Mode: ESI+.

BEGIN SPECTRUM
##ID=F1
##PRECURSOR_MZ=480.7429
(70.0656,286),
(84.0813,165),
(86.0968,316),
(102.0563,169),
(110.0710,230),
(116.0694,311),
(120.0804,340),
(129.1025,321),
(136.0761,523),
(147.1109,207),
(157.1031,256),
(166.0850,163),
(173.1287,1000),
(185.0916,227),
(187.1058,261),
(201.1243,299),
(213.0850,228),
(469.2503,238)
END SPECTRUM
Low-mass fragments fit 173.1287 C8H17N2O2+, 136.0761 C8H10NO+, 120.0804 C8H10N+. Eluted at 3.6 min.

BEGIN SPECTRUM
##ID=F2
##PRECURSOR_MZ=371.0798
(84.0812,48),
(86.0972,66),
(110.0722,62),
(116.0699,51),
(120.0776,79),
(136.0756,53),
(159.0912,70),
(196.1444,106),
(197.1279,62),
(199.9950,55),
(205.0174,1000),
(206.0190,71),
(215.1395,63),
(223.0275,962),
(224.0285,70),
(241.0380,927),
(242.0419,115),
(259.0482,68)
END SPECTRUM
Best ion formula, uncertain: C19H16ClN2O4+. This scan alone may not settle the call. Confidence 0.71. Eluted at 3.6 min.

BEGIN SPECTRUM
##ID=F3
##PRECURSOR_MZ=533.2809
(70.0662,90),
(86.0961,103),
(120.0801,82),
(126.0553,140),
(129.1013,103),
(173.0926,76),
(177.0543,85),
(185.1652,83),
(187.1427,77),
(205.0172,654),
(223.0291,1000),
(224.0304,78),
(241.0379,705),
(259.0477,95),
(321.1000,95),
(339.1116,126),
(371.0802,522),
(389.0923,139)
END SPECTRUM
Low-mass fragments fit 173.0926 C7H13N2O3+, 126.0553 C6H8NO2+, 86.0961 C5H12N+. Eluted at 3.6 min.

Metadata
Organism or sample type: Acinonyx jubatus
Acquired on: maXis
Preparation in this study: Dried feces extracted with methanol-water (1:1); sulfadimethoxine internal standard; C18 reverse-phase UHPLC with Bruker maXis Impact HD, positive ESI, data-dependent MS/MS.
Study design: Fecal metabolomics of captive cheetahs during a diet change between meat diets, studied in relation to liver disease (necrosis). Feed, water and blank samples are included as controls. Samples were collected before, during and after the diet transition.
Health: unhealthy
Material: feces
Method: C18 positive ESI maXis
Time: Day 7
Dataset: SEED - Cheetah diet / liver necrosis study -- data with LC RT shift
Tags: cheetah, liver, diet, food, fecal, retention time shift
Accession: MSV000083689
